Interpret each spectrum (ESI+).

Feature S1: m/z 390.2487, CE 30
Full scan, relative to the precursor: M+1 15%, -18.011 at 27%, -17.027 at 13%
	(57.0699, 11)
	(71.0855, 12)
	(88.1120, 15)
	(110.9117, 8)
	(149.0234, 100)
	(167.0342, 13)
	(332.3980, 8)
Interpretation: Small ions: 88.1120 C5H14N+, 71.0855 C5H11+, 57.0699 C4H9+. tR 950 s.

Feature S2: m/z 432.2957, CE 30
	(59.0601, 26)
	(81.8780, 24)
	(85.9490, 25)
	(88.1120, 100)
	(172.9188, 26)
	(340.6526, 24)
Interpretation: Tentative composition C22H42NO7+. A better scan would help confirm this. Much of the strong signal is not assigned to this ion. The spectrum may be mixed. tR 950 s.

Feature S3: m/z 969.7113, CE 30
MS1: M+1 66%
	(268.2643, 31)
	(282.0733, 37) = C9H17NO7P+
	(300.0832, 35) = C9H19NO8P+
	(652.6281, 100)
	(727.6858, 33)
	(877.1854, 30)
Interpretation: C50H102N2O13P+; most likely C50H101N2O13P as [M+H]+. No structure assigned. tR 950 s.
Structure candidates for C50H101N2O13P [M+H]+, most likely first: 0.25 PE-NMe-GlcCer 16:0(3OH,4OH,14Me)/24:0(2OH), CCCCCCCCCCCCCCCCCCCCCCC(O)C(=O)NC(COC1OC(COP(=O)(O)OCCNC)C(O)C(O)C1O)C(O)C(O)CCCCCCCCCCC(C)C; 0.75 other

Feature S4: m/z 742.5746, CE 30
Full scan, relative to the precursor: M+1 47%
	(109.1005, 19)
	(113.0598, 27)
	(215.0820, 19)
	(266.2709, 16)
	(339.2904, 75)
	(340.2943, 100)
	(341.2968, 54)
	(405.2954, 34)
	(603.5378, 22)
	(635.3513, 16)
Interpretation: Tentative composition C42H81NO7P+. tR 950 s.

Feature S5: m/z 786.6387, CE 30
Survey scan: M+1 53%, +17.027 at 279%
	(86.0962, 3)
	(184.0733, 100) = C5H15NO4P+
	(250.2533, 2)
Interpretation: Tentative composition C45H89NO7P+. Likely class: Glycerophospholipids. tR 951 s.

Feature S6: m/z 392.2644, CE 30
	(57.0699, 9) = C4H9+
	(69.0993, 4)
	(71.0856, 12) = C5H11+
	(88.1121, 9) = C5H14N+
	(99.0440, 4)
	(149.0231, 100) = C8H5O3+
	(150.0265, 44)
	(167.0343, 15) = C8H7O4+
	(168.0388, 4)
	(195.0118, 4)
Interpretation: Tentative composition C19H38NO7+. Another ion of the same compound would help confirm this. The spectrum may be mixed. tR 951 s.

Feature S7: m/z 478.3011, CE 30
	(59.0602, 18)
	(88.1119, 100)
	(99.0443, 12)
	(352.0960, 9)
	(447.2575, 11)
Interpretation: Small ions: 99.0443 C5H7O2+, 88.1119 C5H14N+, 59.0602 C2H7N2+. The spectrum may be mixed. tR 951 s.

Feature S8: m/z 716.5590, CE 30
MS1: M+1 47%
	(81.0698, 14) = C6H9+
	(83.0856, 13) = C6H11+
	(85.1009, 25) = C6H13+
	(93.0701, 6) = C7H9+
	(95.0853, 14) = C7H11+
	(97.0648, 5) = C6H9O+
	(97.1012, 17) = C7H13+
	(99.1166, 4)
	(109.1012, 12) = C8H13+
	(111.1173, 9) = C8H15+
	(121.1015, 6) = C9H13+
	(122.1047, 5)
	(123.1172, 4) = C9H15+
	(135.1172, 10) = C10H15+
	(266.2564, 4)
	(280.2994, 7) = C19H38N+
	(281.3030, 9)
	(308.2949, 5) = C20H38NO+
	(325.2735, 9) = C20H37O3+
	(326.2784, 12)
	(339.2892, 66) = C21H39O3+
	(340.2930, 100)
	(341.2966, 64)
	(378.2768, 13) = C19H41NO4P+
	(379.2793, 20)
	(380.2847, 10)
	(577.5548, 78) = C38H73O3+
	(578.5564, 6)
Interpretation: Composition C40H79NO7P+; not identified further. Likely class: Glycerophospholipids. tR 952 s.

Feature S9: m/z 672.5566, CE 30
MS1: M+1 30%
	(89.0595, 98)
	(133.0860, 100)
	(262.8722, 50)
	(262.9199, 54)
	(353.3049, 90) = C22H41O3+
	(397.9656, 65)
Interpretation: Tentative composition C42H74NO5+. tR 952 s.

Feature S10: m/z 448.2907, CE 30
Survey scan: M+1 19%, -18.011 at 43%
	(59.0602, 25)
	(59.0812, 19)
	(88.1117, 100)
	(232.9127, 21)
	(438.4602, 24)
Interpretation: Small ions: 88.1117 C5H14N+, 59.0602 C2H7N2+. tR 952 s.

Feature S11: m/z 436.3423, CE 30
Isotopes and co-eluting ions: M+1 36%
	(57.0698, 13) = C4H9+
	(71.0855, 18) = C5H11+
	(119.9006, 10)
	(149.0229, 100) = C8H5O3+
	(167.0338, 12) = C8H7O4+
	(199.9751, 10)
Interpretation: C26H46NO4+; most likely C26H42O4 as [M+NH4]+. No structure assigned. Likely class: Benzene and substituted derivatives. tR 953 s.
Structure candidates for C26H42O4 [M+NH4]+, most likely first: 0.11 Dinonyl phthalate, CCCCCCCCCOC(=O)c1ccccc1C(=O)OCCCCCCCCC; 0.05 Octyl decyl phthalate, CCCCCCCCCCOC(=O)c1ccccc1C(=O)OCCCCCCCC; 0.04 1-O-heptyl 2-O-undecyl benzene-1,2-dicarboxylate, CCCCCCCCCCCOC(=O)c1ccccc1C(=O)OCCCCCCC; 0.03 bis(2-ethylheptyl) benzene-1,2-dicarboxylate, CCCCCC(CC)COC(=O)c1ccccc1C(=O)OCC(CC)CCCCC; 0.77 other

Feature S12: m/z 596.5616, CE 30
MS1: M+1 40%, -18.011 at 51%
	(210.2224, 23)
	(222.2214, 100) = C15H28N+
	(240.2329, 13)
	(250.2538, 23)
Interpretation: A weak lead: Cer 37:1;O3, C37H73NO4, [M+H]+. tR 953 s.

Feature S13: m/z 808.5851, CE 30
	(86.0965, 24) = C5H12N+
	(97.1013, 26) = C7H13+
	(102.0916, 21) = C5H12NO+
	(109.1017, 10) = C8H13+
	(111.1172, 12) = C8H15+
	(123.1170, 12) = C9H15+
	(146.9819, 58)
	(184.0733, 40) = C5H15NO4P+
	(202.1082, 16)
	(298.1121, 8)
	(340.3219, 23)
	(383.3537, 29) = C27H45N+•
	(416.9178, 8)
	(603.5716, 38) = C40H75O3+
	(625.5576, 26) = C45H71N+•
	(667.5635, 57)
	(749.5460, 100) = C44H78O7P+
Interpretation: Tentative composition C46H83NO8P+. The spectrum may be mixed. tR 953 s.

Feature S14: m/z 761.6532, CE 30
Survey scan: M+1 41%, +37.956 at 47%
	(86.0961, 3)
	(184.0732, 100) = C5H15NO4P+
	(185.0770, 10)
Interpretation: C43H90N2O6P+; most likely C43H89N2O6P as [M+H]+. No structure assigned. tR 953 s.

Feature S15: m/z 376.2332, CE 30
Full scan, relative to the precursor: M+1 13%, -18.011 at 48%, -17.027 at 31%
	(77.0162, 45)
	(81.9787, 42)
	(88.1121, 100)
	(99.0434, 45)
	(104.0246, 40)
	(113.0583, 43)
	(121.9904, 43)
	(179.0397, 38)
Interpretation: Tentative composition C18H34NO7+. A better scan would help confirm this. tR 953 s.

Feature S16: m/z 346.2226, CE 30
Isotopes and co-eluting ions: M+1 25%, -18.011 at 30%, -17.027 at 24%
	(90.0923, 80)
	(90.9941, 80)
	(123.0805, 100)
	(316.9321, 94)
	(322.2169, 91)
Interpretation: Tentative composition C17H32NO6+. A better scan would help confirm this. Much of the strong signal is not assigned to this ion. tR 953 s.

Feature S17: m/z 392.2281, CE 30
	(57.0699, 11) = C4H9+
	(71.0854, 16) = C5H11+
	(72.0888, 6)
	(88.1122, 7)
	(97.0645, 6) = C6H9O+
	(149.0231, 100) = C8H5O3+
	(150.0265, 48)
	(157.8322, 5)
	(167.0341, 12) = C8H7O4+
	(168.0380, 6)
Interpretation: Tentative composition C18H34NO8+. The call may need more than this one scan. The spectrum may be mixed. tR 953 s.

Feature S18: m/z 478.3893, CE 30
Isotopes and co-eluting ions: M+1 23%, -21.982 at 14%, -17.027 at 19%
	(59.0601, 13)
	(83.9316, 10)
	(88.1119, 100) = C5H14N+
	(90.0494, 10)
Interpretation: Composition C29H52NO4+; not identified further. A better scan would help confirm this. tR 953 s.

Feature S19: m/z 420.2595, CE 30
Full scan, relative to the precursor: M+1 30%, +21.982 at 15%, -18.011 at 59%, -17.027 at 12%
	(53.0664, 95)
	(74.0910, 84)
	(74.0961, 100) = C4H12N+
	(102.1266, 98) = C6H16N+
Interpretation: Tentative composition C20H38NO8+. A better scan would help confirm this. tR 953 s.

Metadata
Sample origin: Caenorhabditis elegans
Mass spectrometer: Thermo Orbitrap ID-X Tribrid
Run details: time: day 1 adult; genotype: osm-8(dr170) ptr-23(dr180) double mutant; method: positive mode lipidomics, C18; material: whole worms (day 1 adults); medium: NGM plates with OP50, 51 mM NaCl; sample source: C.Elegans tissue
Study: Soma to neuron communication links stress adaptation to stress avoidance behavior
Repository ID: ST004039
